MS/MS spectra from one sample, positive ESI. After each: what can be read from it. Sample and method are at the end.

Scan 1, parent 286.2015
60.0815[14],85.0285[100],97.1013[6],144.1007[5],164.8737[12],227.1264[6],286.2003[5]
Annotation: Best ion formula, uncertain: C15H28NO4+. This spectrum alone may not be enough to confirm it.

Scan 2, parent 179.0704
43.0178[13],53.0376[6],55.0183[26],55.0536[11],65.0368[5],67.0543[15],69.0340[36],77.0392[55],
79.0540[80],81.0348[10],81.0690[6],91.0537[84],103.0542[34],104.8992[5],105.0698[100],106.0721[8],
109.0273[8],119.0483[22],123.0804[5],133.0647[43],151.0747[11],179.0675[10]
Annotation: Likely formula C10H10O3 ([M+H]+, ion C10H11O3+).

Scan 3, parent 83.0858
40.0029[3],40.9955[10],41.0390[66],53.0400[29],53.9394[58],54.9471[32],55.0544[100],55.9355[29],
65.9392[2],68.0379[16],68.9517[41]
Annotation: Best ion formula, uncertain: C6H11+. This spectrum alone may not be enough to confirm it.

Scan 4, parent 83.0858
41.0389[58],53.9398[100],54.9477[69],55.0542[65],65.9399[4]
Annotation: The ion is C6H11+. Some main peaks are unassigned, so the spectrum may be mixed.

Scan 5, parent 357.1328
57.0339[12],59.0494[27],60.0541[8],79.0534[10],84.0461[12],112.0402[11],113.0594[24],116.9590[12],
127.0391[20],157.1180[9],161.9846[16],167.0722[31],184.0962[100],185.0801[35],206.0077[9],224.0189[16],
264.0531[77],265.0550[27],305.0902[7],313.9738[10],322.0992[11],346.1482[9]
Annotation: [M+NH4]+ of C12H21NO8S; a weak lead is topiramate, CC1(C)OC2COC3(COS(N)(=O)=O)OC(C)(C)OC3C2O1 or something close to it.
Chance of each structure for C12H21NO8S [M+NH4]+: topiramate, CC1(C)OC2COC3(COS(N)(=O)=O)OC(C)(C)OC3C2O1 50% | CC1(C)OC2COC3(COC(C)(C)O3)C(OS(N)(=O)=O)C2O1 8% | CC1(C)OC2OC(COS(N)(=O)=O)C3OC(C)(C)OC3C2O1 7% | CC1(C)OC2CC3OC(C)(C)OC3(COS(N)(=O)=O)OC2O1 7% | CC1(C)OCC(C2OC3OC(C)(C)OC3C2OS(N)(=O)=O)O1 6% | none of these 22%

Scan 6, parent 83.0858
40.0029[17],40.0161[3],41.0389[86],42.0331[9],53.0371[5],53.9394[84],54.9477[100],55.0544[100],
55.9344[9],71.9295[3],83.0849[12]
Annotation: Best ion formula, uncertain: C6H11+. This spectrum alone may not be enough to confirm it. Some main peaks are unassigned, so the spectrum may be mixed.

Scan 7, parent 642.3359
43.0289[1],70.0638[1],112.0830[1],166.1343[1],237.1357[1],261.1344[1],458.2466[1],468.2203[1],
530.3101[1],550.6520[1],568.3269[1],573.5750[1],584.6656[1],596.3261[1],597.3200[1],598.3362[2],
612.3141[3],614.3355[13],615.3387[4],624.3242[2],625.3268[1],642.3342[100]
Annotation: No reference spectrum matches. No confident formula. Neutral losses: H2O to 624.3242.

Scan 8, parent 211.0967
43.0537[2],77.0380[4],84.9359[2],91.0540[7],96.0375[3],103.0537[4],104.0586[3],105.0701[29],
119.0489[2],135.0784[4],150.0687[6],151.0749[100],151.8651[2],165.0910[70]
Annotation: Likely formula C11H14O4 ([M+H]+, ion C11H15O4+). Class: Phenylpropanoic acids. This scan alone may not settle the call.
Chance of each structure for C11H14O4 [M+H]+: 3-(3,5-dimethoxyphenyl)propanoic acid, COc1cc(CCC(=O)O)cc(OC)c1 24% | COc1ccc(CCC(=O)O)cc1OC 7% | none of these 69%

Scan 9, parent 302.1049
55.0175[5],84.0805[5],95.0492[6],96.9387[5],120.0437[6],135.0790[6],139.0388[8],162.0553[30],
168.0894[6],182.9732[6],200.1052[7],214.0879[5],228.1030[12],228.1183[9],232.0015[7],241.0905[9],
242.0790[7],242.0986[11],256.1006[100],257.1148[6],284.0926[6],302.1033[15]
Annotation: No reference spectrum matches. No confident formula. Neutral losses: C2H2O3 to 228.1030. Fragments with one fitting formula: 139.0388 C7H7O3+, 95.0492 C6H7O+, 84.0805 C5H10N+.

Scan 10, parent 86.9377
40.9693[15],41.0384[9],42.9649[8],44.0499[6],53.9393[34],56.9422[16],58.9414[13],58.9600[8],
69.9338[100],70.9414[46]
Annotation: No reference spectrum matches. No confident formula. Neutral losses: CO to 58.9414.

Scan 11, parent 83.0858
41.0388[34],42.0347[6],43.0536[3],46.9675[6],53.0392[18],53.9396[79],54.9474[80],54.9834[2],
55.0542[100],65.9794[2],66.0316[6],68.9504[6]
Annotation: The ion is C6H11+.

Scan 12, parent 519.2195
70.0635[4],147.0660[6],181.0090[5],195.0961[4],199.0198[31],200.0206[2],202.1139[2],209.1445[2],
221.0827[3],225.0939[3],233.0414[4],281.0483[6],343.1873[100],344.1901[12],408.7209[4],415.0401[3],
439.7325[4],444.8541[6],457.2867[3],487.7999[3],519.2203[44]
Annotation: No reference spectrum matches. No confident formula. Neutral losses: C6H8O6 to 343.1873. Fragments with one fitting formula: 147.0660 C7H7N4+.

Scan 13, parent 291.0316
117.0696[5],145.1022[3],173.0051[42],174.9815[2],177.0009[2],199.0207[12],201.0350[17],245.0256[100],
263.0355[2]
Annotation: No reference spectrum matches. No confident formula. Neutral losses: CH2O2 to 245.0256. Fragments with one fitting formula: 117.0696 C9H9+.

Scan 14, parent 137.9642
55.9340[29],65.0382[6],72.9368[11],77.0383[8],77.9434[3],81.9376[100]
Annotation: Reads as inorganic or metal-containing ion.

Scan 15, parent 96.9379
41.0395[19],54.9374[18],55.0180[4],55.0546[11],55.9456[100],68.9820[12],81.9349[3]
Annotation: Reads as inorganic or metal-containing ion.

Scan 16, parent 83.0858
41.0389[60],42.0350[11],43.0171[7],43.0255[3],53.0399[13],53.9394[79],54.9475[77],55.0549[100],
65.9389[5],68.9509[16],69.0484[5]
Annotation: Best ion formula, uncertain: C6H11+. This spectrum alone may not be enough to confirm it.

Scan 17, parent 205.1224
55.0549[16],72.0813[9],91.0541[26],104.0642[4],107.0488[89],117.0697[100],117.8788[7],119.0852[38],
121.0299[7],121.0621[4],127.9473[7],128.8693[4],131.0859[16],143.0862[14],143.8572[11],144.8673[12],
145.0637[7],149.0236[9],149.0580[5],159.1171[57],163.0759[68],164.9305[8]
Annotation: [M+H-H2O]+ of C13H18O3, probably 2-Hydroxyibuprofen, CC(C(=O)O)c1ccc(CC(C)(C)O)cc1. Class: Phenylpropanoic acids.
Chance of each structure for C13H18O3 [M+H-H2O]+: 2-Hydroxyibuprofen, CC(C(=O)O)c1ccc(CC(C)(C)O)cc1 90% | none of these 10%

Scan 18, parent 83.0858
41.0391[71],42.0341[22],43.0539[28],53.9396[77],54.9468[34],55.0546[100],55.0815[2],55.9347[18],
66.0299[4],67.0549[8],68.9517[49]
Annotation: Fragment formulas: 67.0549 C5H7+, 55.0546 C4H7+, 43.0539 C3H7+, 41.0391 C3H5+. The ion is C6H11+.

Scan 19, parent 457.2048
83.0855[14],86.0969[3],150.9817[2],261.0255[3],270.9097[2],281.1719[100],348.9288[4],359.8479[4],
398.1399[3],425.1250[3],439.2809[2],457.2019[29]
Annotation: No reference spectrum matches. No confident formula. Neutral losses: C6H8O6 to 281.1719. Fragments with one fitting formula: 83.0855 C6H11+.

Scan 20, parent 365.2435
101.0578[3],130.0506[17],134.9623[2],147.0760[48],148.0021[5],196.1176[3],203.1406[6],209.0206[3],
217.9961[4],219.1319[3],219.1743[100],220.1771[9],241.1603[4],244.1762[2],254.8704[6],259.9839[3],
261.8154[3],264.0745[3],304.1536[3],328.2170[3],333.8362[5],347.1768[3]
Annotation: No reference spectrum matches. Tentative formulas, best first: C20H33N2O4+ 0.11. Fragments with one fitting formula: 147.0760 C5H11N2O3+.

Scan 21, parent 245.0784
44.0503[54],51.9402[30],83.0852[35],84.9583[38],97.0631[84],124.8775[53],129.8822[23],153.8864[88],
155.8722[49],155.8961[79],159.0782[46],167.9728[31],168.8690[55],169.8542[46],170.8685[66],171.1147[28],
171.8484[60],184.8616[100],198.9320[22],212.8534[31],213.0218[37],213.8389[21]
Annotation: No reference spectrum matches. No confident formula. Neutral losses: C3H2O3 to 159.0782. Fragments with one fitting formula: 83.0852 C6H11+.

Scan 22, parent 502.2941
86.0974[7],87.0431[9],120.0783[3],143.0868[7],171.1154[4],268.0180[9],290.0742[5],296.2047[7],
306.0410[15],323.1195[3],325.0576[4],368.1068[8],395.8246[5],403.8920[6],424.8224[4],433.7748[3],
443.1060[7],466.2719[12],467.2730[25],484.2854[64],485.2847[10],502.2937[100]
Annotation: Main product ions: 466.2719 C30H35F3N+, 87.0431 C4H7O2+. Best ion formula, uncertain: C30H39F3NO2+.

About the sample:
Species: Homo sapiens
Acquired on: 6545 Q-TOF LC/MS
Sample metadata: dose: 10 uL injection
Dataset: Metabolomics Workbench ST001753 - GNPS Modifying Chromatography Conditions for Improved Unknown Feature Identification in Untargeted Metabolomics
